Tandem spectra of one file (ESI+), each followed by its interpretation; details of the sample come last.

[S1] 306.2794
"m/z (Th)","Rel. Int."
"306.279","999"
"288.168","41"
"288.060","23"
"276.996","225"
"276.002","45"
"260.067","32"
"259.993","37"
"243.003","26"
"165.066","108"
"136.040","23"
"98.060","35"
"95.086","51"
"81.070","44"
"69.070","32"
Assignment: Best ion formula, uncertain: C20H36NO+. It comes off at 9 s.

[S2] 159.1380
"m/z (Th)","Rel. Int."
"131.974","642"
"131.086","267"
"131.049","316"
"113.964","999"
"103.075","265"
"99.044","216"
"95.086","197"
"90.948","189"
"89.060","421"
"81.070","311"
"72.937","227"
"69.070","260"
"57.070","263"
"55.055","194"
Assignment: C9H19O2+; most likely C9H18O2 as [M+H]+. No structure assigned. It comes off at 10 s.

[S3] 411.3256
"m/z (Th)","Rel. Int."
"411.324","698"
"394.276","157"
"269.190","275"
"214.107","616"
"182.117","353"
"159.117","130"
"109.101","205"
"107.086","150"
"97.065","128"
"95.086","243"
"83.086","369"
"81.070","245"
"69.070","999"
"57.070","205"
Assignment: Composition C28H43O2+; not identified further. This scan alone may not settle the call. It comes off at 11 s.
Peak assignments: m/z 57.070 C4H9+; m/z 69.070 C5H9+; m/z 81.070 C6H9+; m/z 83.086 C6H11+; m/z 95.086 C7H11+; m/z 97.065 C6H9O+; m/z 107.086 C8H11+; m/z 109.101 C8H13+; m/z 159.117 C12H15+; m/z 269.190 C19H25O+; m/z 411.324 precursor

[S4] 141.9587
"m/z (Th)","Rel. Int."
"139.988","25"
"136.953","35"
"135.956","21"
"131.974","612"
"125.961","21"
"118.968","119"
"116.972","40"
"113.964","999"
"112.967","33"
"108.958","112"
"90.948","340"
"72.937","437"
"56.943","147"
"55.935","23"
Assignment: Likely inorganic or metal-containing ion. It comes off at 13 s.

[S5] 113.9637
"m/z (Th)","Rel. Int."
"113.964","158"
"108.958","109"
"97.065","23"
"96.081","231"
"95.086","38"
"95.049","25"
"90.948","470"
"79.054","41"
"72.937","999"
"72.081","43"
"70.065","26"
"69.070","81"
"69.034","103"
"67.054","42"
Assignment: Likely iron adduct ion: FeC2H4NO+. This scan alone may not settle the call. It comes off at 14 s.

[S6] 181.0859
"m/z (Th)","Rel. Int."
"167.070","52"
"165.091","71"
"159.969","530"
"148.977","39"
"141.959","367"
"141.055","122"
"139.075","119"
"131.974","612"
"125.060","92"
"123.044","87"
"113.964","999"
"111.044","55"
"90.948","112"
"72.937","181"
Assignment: Composition C10H13O3+; not identified further. Some main peaks are unassigned, so the spectrum may be mixed. It comes off at 14 s.

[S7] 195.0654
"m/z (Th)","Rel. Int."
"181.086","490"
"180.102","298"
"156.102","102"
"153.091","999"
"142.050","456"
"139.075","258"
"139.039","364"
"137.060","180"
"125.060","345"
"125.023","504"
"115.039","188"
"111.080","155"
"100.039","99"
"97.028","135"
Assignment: C10H11O4+; most likely C10H10O4 as [M+H]+. No structure assigned. Some main peaks are unassigned, so the spectrum may be mixed. It comes off at 14 s.

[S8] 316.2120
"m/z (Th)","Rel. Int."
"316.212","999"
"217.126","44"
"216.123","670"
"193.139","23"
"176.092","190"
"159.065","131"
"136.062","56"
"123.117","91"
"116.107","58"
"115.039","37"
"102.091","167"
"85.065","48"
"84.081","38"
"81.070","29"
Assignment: [M+H]+ of C16H29NO5; best candidate, uncertain: COC(=O)CCC(=O)OCCN1C(C)(C)CC(O)CC1(C)C. It comes off at 15 s.
Chance of each structure for C16H29NO5 [M+H]+: COC(=O)CCC(=O)OCCN1C(C)(C)CC(O)CC1(C)C (0.64); C=C(CC(=O)OC)OOCCN1C(C)(C)CC(O)CC1(C)C (0.06); COC(=O)CCC(=O)OCCN1C(C)(C)CCC(O)C1(C)C (0.03); other (0.27)
Peak assignments: m/z 81.070 C6H9+; m/z 84.081 C5H10N+; m/z 85.065 C5H9O+; m/z 102.091 C5H12NO+; m/z 115.039 C5H7O3+; m/z 116.107 C6H14NO+; m/z 123.117 C9H15+; m/z 159.065 C7H11O4+; m/z 176.092 C7H14NO4+; m/z 216.123 C10H18NO4+; m/z 316.212 precursor

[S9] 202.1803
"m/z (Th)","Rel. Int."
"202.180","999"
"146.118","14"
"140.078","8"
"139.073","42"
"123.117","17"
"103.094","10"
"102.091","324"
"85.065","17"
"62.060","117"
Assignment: Likely 4-Hydroxy-1-(2-hydroxyethyl)-2,2,6,6-tetramethylpiperidine, CC1(C)CC(O)CC(C)(C)N1CCO (C11H23NO2, [M+H]+). Class: Piperidines. It comes off at 15 s.
Chance of each structure for C11H23NO2 [M+H]+: 4-Hydroxy-1-(2-hydroxyethyl)-2,2,6,6-tetramethylpiperidine, CC1(C)CC(O)CC(C)(C)N1CCO (0.78); 1-(2-hydroxyethyl)-2,2,5,6-tetramethylpiperidin-4-ol, CC1C(O)CC(C)(C)N(CCO)C1C (0.04); 1-(2-hydroxyethyl)-2,2,5,5-tetramethylpiperidin-4-ol, CC1(C)CN(CCO)C(C)(C)CC1O (0.04); other (0.14)
Peak assignments: m/z 62.060 C2H8NO+; m/z 85.065 C5H9O+; m/z 102.091 C5H12NO+; m/z 123.117 C9H15+ (loss of C2H9NO2); m/z 146.118 C7H16NO2+ (loss of C4H8); m/z 202.180 precursor

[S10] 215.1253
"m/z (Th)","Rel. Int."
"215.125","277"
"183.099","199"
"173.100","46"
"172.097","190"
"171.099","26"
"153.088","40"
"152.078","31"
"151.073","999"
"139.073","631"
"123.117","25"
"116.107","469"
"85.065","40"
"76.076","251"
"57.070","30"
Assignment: [M+H]+ of C7H14N6O2; best candidate, uncertain: 2-N,4-N-bis(methoxymethyl)-1,3,5-triazine-2,4,6-triamine, COCNc1nc(N)nc(NCOC)n1. Class: Triazines. It comes off at 16 s.
Chance of each structure for C7H14N6O2 [M+H]+: 2-N,4-N-bis(methoxymethyl)-1,3,5-triazine-2,4,6-triamine, COCNc1nc(N)nc(NCOC)n1 (0.67); 2-N,2-N-bis(methoxymethyl)-1,3,5-triazine-2,4,6-triamine, COCN(COC)c1nc(N)nc(N)n1 (0.10); other (0.23)
Peak assignments: m/z 76.076 C3H10NO+; m/z 183.099 C6H11N6O+ (loss of CH4O); m/z 215.125 precursor

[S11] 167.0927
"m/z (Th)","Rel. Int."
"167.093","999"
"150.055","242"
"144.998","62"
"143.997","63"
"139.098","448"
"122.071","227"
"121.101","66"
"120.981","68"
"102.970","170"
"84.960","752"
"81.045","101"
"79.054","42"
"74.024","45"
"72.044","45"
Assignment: Best ion formula, uncertain: C7H11N4O+. This scan alone may not settle the call. It comes off at 16 s.

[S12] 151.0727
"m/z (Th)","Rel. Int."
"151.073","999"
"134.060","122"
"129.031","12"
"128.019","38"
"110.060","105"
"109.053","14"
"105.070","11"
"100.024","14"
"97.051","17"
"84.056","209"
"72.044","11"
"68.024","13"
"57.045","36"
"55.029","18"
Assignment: By mass alone: 110.060 C6H8NO+, 97.051 C3H5N4+, 84.056 C3H6N3+, 72.044 C3H6NO+, 68.024 C2H2N3+, 57.045 C2H5N2+. Formula: undetermined. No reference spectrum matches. It comes off at 17 s.

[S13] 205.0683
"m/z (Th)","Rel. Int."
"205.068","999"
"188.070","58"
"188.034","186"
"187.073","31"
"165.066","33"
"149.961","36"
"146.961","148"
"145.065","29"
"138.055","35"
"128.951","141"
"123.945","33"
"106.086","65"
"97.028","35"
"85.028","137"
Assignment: Best ion formula, uncertain: C6H14NaO6+. This scan alone may not settle the call. It comes off at 18 s.

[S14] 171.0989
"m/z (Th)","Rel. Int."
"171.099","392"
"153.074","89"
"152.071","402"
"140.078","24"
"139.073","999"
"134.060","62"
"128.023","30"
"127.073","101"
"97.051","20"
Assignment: Likely 2-N-(methoxymethyl)-1,3,5-triazine-2,4,6-triamine, COCNc1nc(N)nc(N)n1 (C5H10N6O, [M+H]+). Class: Triazines. It comes off at 18 s.
Chance of each structure for C5H10N6O [M+H]+: 2-N-(methoxymethyl)-1,3,5-triazine-2,4,6-triamine, COCNc1nc(N)nc(N)n1 (0.73); other (0.27)

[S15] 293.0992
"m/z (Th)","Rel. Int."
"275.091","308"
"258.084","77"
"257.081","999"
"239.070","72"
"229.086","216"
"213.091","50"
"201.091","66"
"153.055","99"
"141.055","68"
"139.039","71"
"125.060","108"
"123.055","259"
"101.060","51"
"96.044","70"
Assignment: Best ion formula, uncertain: C13H18NaO6+. This ion alone may not settle the call. It comes off at 18 s.

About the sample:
Instrument: Q Exactive
Run type: blank
Method: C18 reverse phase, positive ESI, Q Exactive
Study: Chemical and Genetic Fungal Diversity
